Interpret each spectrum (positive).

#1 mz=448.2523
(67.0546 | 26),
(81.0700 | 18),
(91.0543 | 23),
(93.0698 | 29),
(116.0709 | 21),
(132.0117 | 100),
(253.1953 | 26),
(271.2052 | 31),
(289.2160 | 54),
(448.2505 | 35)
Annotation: Fragments with one fitting formula: 116.0709 C5H10NO2+, 93.0698 C7H9+, 91.0543 C7H7+, 81.0700 C6H9+, 67.0546 C5H7+. Often a marker: 91.0543 (benzyl or tropylium); isomers are possible. Candidate ion formulas, none certain: C25H38NO4S+, score 0.46. Eluted at 4.9 min.

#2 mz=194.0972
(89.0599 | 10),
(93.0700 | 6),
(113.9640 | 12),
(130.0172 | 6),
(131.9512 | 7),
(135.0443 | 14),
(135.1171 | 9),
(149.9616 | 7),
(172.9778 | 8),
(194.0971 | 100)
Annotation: Fragments with one fitting formula: 89.0599 C4H9O2+. Often a marker: 89.0599 (polyethylene glycol unit); isomers are possible. Eluted at 5.3 min.

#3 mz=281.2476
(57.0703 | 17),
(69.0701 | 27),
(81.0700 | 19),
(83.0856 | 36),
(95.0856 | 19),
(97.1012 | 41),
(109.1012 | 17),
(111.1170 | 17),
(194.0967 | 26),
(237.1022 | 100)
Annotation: The ion is C18H33O2+. Likely class: Fatty Acyls. Eluted at 5.6 min.

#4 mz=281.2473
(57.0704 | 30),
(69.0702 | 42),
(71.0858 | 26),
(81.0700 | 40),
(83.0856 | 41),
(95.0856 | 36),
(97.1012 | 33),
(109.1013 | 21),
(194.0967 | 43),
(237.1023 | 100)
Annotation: Fragment formulas: 97.1012 C7H13+, 95.0856 C7H11+, 83.0856 C6H11+, 81.0700 C6H9+, 69.0702 C5H9+, 57.0704 C4H9+. The ion is C18H33O2+. Likely class: Fatty Acyls. Eluted at 5.1 min.

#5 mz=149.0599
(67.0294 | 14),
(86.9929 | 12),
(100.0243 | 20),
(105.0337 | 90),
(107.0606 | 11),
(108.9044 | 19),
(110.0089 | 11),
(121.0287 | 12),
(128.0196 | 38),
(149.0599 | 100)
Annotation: Precursor loses C2H4 to 121.0287. Assigned ions: 121.0287 C7H5O2+, 105.0337 C7H5O+. Best ion formula, uncertain: C9H9O2+. Eluted at 6.4 min.

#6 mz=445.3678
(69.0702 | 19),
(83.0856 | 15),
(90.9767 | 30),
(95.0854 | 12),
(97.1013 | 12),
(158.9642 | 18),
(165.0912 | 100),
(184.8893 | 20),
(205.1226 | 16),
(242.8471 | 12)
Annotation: Fragments: 205.1226 C13H17O2+, 165.0912 C10H13O2+, 69.0702 C5H9+. Ion C29H49O3+, likely [M+H]+ of C29H48O3; structure open. Likely class: Prenol lipids. Eluted at 6.8 min.

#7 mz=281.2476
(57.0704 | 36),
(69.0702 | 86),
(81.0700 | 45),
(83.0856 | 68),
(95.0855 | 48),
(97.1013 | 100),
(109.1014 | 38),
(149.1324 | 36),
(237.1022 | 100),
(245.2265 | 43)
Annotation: Precursor loses 2 H2O to 245.2265. The ion is C18H33O2+. Likely class: Fatty Acyls. Eluted at 6.7 min.

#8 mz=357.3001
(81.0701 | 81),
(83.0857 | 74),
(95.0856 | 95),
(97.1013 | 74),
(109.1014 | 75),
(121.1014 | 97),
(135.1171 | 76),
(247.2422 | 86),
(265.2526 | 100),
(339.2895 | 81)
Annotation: Precursor loses H2O to 339.2895. A weak lead: MG 18:1, C21H40O4, [M+H]+. Eluted at 6.6 min.

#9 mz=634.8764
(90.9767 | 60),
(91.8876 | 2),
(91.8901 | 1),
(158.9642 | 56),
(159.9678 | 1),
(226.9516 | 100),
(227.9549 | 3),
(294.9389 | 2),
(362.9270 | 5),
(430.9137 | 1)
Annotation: Reads as inorganic or metal-containing ion. Eluted at 8.3 min.

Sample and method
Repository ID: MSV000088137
